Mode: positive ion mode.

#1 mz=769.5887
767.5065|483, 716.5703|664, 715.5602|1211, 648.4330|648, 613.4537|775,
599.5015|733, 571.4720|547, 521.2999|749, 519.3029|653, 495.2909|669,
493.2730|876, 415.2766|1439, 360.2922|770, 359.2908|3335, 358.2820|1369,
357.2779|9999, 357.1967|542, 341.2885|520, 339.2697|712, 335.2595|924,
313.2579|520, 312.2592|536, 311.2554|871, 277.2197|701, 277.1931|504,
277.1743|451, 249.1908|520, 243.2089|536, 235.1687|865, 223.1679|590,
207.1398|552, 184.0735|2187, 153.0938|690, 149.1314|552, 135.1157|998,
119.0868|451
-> Tentative composition C48H79O7+. The selected precursor is its M+2 isotope peak. Observed at 800 s.

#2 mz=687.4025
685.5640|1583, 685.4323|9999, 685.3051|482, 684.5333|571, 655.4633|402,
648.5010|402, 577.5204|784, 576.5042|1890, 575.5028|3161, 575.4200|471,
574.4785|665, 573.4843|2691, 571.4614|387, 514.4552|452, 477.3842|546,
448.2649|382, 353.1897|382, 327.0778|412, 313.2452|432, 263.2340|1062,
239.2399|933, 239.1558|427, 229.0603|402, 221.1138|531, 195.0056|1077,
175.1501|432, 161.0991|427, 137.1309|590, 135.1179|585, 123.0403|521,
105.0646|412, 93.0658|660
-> Tentative composition C44H56NaO5+. This ion alone may not settle the call. Observed at 817 s.

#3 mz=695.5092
647.4308|337, 594.3535|317, 592.3719|450, 573.5010|454, 571.4684|390,
416.3279|329, 414.3143|373, 357.2824|397, 323.2468|357, 322.2446|1803,
321.2390|9999 C20H33O3+, 161.1304|474, 109.0993|438 C8H13+, 79.0509|309
-> Tentative composition C40H71O9+. This ion alone may not settle the call. Observed at 803 s.

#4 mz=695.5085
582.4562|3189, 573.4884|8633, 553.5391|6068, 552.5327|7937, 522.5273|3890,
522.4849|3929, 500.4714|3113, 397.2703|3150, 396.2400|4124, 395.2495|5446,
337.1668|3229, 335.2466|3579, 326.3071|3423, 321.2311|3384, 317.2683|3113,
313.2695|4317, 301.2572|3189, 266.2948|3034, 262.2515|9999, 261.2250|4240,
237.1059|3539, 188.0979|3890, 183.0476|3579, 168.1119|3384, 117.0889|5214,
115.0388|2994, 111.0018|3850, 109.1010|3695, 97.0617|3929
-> Tentative composition C40H71O9+. This ion alone may not settle the call. Observed at 763 s.

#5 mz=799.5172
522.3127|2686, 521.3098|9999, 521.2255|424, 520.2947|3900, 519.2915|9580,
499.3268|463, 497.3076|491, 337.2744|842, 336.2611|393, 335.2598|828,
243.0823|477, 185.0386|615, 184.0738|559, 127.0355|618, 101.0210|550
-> Tentative composition C45H77NaO8P+. This ion alone may not settle the call. Observed at 806 s.

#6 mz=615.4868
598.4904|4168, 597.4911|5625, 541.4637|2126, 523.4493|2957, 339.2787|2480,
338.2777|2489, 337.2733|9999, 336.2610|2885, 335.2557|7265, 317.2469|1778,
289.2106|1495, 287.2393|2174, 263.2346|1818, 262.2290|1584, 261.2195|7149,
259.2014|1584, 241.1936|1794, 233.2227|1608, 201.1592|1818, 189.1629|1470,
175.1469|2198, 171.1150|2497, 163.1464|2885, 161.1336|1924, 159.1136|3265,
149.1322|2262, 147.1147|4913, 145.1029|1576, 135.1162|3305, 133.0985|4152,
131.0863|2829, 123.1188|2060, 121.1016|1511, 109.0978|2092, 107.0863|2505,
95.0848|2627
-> Tentative composition C39H65O5+. The selected precursor is its M+2 isotope peak. Observed at 807 s.

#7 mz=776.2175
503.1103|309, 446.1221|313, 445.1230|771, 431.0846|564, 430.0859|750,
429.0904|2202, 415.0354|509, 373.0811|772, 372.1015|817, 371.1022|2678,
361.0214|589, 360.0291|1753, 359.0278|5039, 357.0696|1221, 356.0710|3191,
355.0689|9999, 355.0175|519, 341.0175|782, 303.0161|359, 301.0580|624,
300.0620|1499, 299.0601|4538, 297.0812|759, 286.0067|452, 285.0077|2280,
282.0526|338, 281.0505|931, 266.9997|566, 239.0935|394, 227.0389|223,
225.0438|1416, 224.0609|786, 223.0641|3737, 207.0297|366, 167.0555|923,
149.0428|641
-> Likely siloxane background ion. Observed at 810 s.

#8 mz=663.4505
661.4805|373, 608.3887|1148, 607.3878|1933 C38H56O4P+ (loss of C4H8), 553.3340|319, 552.3276|2060,
552.2817|536, 551.3282|5532 C34H48O4P+, 497.2736|627, 496.2665|1764, 495.2660|9999 C30H40O4P+,
495.2125|1050, 495.1627|326, 494.4855|663, 440.2083|796, 439.2002|4113 C26H32O4P+,
383.1402|992 C22H24O4P+, 270.2858|279, 211.1446|341, 203.1451|402 C14H19O+
-> [M+H]+ of C42H63O4P, probably Tris(2,4-di-tert-butylphenyl)phosphate, CC(C)(C)c1ccc(OP(=O)(Oc2ccc(C(C)(C)C)cc2C(C)(C)C)Oc2ccc(C(C)(C)C)cc2C(C)(C)C)c(C(C)(C)C)c1. Class: Organic phosphoric acids and derivatives. Observed at 809 s.
Structure candidates for C42H63O4P [M+H]+, most likely first: 0.83 Tris(2,4-di-tert-butylphenyl)phosphate, CC(C)(C)c1ccc(OP(=O)(Oc2ccc(C(C)(C)C)cc2C(C)(C)C)Oc2ccc(C(C)(C)C)cc2C(C)(C)C)c(C(C)(C)C)c1; 0.17 something else

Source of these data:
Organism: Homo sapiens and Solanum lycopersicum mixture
MS platform: maXis
Preparation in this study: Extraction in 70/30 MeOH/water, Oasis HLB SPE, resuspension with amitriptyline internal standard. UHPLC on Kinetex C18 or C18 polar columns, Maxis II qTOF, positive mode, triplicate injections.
Serum percent: 0
Material: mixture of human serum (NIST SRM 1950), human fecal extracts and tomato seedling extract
Extract: 70/30 methanol/water, SPE Oasis HLB
Dataset: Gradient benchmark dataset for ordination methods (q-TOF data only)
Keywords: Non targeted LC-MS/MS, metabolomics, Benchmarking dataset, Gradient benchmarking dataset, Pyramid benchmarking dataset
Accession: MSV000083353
